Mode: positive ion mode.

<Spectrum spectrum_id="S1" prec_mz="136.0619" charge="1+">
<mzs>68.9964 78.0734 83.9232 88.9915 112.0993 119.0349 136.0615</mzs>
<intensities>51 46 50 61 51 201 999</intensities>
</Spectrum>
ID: Ion formula C5H6N5+; adduct and structure open. Observed at 8.4 min.

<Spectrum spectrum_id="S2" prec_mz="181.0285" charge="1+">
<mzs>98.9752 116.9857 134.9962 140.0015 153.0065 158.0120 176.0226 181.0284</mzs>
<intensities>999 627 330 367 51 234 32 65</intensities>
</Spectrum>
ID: Reads as calcium adduct ion (CaC6H9N2O2+). Observed at 8.4 min.

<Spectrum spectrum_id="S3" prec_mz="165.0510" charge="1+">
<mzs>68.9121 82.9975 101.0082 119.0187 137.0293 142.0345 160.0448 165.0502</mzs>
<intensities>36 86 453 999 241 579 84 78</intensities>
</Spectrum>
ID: Reads as magnesium adduct ion (MgC6H9N2O2+). Observed at 8.4 min.

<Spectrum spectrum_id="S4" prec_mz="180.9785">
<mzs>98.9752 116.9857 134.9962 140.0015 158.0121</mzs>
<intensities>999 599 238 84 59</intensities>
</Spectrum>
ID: Reads as inorganic or metal-containing ion. Observed at 8.5 min.

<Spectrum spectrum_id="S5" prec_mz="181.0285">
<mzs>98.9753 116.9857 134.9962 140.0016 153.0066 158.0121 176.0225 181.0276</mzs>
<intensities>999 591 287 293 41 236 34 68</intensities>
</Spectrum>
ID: Reads as calcium adduct ion (CaC6H9N2O2+). Observed at 8.5 min.

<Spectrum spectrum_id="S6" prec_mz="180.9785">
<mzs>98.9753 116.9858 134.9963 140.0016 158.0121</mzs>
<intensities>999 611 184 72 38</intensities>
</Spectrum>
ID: Reads as inorganic or metal-containing ion. Observed at 8.6 min.

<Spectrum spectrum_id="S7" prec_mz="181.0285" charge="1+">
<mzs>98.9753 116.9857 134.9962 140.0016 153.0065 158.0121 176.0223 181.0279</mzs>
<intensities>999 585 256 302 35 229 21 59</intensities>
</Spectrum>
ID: Reads as calcium adduct ion (CaC6H9N2O2+). Observed at 8.6 min.

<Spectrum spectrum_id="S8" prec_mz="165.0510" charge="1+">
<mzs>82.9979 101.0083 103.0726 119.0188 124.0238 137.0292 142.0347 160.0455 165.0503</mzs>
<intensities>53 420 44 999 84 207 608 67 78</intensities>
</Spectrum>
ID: Reads as magnesium adduct ion (MgC6H9N2O2+). Observed at 8.6 min.

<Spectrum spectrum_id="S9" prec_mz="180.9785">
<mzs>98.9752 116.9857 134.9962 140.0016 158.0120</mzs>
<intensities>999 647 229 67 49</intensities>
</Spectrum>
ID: Reads as inorganic or metal-containing ion. Observed at 8.7 min.

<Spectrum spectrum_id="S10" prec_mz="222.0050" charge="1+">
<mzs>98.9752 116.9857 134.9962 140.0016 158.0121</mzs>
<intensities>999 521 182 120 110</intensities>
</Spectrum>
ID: Reads as calcium adduct ion (CaC6H9NO4Na+). Observed at 8.7 min.

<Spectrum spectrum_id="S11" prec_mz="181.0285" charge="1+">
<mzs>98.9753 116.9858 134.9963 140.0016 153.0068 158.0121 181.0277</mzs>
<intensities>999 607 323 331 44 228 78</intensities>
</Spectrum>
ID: Reads as calcium adduct ion (CaC6H9N2O2+). Observed at 8.7 min.

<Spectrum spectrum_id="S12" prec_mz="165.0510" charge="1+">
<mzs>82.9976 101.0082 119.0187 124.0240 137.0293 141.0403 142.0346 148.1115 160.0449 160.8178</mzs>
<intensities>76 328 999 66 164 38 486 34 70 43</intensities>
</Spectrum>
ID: Reads as magnesium adduct ion (MgC6H9N2O2+). Observed at 8.7 min.

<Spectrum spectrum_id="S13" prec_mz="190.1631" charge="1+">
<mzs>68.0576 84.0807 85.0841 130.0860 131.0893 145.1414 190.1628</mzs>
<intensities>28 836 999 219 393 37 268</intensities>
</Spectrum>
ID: Ion formula C9H21N2O2+; adduct and structure open. What was isolated is the M+1 isotope of that ion. Observed at 8.7 min.

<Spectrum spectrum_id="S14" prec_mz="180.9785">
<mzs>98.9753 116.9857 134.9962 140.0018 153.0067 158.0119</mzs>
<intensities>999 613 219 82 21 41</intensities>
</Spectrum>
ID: Reads as inorganic or metal-containing ion. Observed at 8.7 min.

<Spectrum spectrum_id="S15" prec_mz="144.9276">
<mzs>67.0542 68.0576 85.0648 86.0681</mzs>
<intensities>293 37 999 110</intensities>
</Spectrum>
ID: No confident match or formula. Observed at 8.8 min.

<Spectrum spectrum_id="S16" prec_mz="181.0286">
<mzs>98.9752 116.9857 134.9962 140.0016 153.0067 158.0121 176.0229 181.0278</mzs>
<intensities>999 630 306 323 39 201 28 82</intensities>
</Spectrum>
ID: Reads as calcium adduct ion (CaC6H9N2O2+). Observed at 8.8 min.

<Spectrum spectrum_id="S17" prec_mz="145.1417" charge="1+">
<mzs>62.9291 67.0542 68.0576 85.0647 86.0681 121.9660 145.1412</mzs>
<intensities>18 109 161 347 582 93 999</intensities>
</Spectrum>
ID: Ion formula C8H18NO+; adduct and structure open. What was isolated is the M+1 isotope of that ion. Observed at 8.8 min.

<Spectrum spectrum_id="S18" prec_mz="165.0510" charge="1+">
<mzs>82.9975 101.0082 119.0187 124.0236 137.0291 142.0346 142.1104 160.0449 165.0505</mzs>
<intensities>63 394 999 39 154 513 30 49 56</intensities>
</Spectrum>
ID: Reads as magnesium adduct ion (MgC6H9N2O2+). Observed at 8.8 min.

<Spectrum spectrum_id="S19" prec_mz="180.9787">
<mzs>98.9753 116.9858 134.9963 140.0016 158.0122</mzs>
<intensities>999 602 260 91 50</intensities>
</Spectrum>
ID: Reads as inorganic or metal-containing ion. Observed at 8.8 min.

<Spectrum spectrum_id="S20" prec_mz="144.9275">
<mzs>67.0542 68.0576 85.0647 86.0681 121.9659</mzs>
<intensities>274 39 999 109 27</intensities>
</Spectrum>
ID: Unassigned. Observed at 8.9 min.

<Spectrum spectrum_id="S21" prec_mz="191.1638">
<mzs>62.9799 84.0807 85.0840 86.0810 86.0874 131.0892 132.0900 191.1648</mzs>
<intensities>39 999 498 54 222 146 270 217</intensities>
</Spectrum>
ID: Neutral losses: C3H9N to 132.0900. Observed at 8.9 min.

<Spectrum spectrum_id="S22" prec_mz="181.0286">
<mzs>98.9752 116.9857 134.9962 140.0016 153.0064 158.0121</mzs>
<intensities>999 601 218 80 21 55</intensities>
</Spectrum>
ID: Reads as calcium adduct ion (CaC6H9N2O2+). Observed at 8.9 min.

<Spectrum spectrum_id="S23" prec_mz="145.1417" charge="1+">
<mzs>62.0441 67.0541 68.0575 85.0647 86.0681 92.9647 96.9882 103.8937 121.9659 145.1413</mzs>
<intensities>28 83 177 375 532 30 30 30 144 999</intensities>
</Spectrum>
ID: Neutral losses: C3H9N to 86.0681. Observed at 8.9 min.

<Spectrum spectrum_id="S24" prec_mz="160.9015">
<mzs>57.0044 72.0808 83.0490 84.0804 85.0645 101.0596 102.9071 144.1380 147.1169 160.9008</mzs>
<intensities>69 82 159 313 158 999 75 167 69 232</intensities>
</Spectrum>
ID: Not annotated. Observed at 8.9 min.

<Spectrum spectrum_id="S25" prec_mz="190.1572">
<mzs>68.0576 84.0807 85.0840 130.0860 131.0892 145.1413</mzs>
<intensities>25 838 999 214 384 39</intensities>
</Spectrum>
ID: By mass alone: 84.0807 C5H10N+. Observed at 8.9 min.

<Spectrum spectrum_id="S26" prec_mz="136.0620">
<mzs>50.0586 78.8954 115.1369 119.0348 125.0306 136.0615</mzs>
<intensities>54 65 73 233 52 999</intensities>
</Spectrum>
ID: Ion formula C5H6N5+; adduct and structure open. Observed at 8.9 min.

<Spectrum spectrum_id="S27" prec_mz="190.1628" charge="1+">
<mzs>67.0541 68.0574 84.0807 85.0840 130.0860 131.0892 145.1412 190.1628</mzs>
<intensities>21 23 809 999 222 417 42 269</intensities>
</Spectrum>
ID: Ion formula C9H21N2O2+; adduct and structure open. What was isolated is the M+1 isotope of that ion. Observed at 8.9 min.

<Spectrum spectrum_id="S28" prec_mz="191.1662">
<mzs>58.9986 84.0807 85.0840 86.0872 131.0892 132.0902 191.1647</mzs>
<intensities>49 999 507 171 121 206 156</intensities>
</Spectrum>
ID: Tentative composition C9H21N2O2+. What was isolated is the M+2 isotope of that ion. Observed at 8.9 min.

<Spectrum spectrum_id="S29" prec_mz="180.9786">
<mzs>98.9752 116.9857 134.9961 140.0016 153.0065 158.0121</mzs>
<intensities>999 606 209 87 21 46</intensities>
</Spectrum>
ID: Reads as inorganic or metal-containing ion. Observed at 8.9 min.

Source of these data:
MS platform: Thermo Fusion
Material: metabolite standards
Run type: standard
Method: positive ion mode
Study: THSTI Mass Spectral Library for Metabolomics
